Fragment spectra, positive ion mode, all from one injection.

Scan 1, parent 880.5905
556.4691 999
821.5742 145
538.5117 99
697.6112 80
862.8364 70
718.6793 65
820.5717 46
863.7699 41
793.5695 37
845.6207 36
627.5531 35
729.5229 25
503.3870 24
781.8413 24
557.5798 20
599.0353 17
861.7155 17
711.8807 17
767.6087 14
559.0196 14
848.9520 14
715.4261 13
A weak lead: PI 36:2, C45H83O13P, [M+NH4]+. A better scan would help confirm this. Retention 1033 s.

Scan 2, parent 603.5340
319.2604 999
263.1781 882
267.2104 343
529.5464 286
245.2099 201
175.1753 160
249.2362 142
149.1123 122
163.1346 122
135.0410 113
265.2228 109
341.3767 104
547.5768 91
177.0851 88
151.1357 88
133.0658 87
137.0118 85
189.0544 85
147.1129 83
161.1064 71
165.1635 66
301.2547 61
Tentative composition C39H71O4+. Retention 1037 s.

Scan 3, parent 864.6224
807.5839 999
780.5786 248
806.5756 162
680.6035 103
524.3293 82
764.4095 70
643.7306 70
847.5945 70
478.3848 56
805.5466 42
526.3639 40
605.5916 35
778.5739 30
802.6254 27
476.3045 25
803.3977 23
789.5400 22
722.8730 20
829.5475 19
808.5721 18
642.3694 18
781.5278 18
Tentative composition C46H90NO11S+. A better scan would help confirm this. Retention 1040 s.

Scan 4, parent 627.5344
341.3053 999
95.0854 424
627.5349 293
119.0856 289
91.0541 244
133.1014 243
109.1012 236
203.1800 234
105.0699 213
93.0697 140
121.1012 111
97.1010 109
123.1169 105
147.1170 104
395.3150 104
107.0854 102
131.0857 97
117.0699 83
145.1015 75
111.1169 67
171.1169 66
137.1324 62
Tentative composition C41H71O4+. Retention 1040 s.

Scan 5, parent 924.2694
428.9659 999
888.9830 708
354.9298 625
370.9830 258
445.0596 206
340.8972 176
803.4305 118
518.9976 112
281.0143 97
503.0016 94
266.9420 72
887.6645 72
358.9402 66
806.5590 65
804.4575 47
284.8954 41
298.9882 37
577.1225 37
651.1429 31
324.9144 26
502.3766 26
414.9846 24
Reads as siloxane background ion. A better scan would help confirm this. Retention 1049 s.

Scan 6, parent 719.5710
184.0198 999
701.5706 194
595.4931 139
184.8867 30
Tentative composition C39H80N2O7P+. A better scan would help confirm this. Retention 1054 s.

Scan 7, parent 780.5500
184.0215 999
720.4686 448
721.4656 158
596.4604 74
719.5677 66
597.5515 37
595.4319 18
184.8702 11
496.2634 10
Tentative composition C44H79NO8P+. Retention 1068 s.

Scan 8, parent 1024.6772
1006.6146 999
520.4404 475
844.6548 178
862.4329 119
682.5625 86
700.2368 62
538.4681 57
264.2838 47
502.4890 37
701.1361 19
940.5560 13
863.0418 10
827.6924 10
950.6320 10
Tentative composition C52H98NO18+. A better scan would help confirm this. Much of the strong signal is not assigned to this ion. Retention 1068 s.

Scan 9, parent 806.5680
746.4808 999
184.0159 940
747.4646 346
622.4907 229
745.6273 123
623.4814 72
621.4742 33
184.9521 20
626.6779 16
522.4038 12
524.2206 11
Tentative composition C46H81NO8P+. Retention 1070 s.

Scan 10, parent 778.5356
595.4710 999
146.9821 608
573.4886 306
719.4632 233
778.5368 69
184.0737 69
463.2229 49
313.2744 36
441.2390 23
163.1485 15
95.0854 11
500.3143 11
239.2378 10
Tentative composition C42H78NNaO8P+. Retention 1077 s.

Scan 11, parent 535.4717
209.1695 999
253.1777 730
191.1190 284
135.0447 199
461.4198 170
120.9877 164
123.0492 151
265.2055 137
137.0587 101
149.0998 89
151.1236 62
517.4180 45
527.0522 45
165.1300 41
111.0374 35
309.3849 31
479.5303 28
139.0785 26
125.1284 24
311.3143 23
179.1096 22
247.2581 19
Ion formula C34H63O4+; adduct and structure open. A better scan would help confirm this. Much of the strong signal is not assigned to this ion. Retention 1083 s.

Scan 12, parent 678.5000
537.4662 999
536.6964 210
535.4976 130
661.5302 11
Tentative composition C44H69ClNO2+. A better scan would help confirm this. Retention 1085 s.

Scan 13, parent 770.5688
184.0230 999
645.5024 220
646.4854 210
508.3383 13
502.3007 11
Tentative composition C43H81NO8P+. A better scan would help confirm this. Retention 1090 s.

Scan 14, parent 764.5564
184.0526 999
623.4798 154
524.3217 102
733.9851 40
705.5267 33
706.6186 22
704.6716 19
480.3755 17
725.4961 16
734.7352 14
Probably PC O-36:6, C44H78NO7P, as [M+H]+. A better scan would help confirm this. Retention 1109 s.

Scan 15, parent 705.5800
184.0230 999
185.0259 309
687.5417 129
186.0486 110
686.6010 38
Tentative composition C40H82O7P+. A better scan would help confirm this. Much of the strong signal is not assigned to this ion. Retention 1113 s.

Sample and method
Organism or sample type: Homo sapiens
Mass spectrometer: LTQ Velos ETD
Method: LC-MS/MS lipidomics, positive mode
Material: blood plasma
Clinical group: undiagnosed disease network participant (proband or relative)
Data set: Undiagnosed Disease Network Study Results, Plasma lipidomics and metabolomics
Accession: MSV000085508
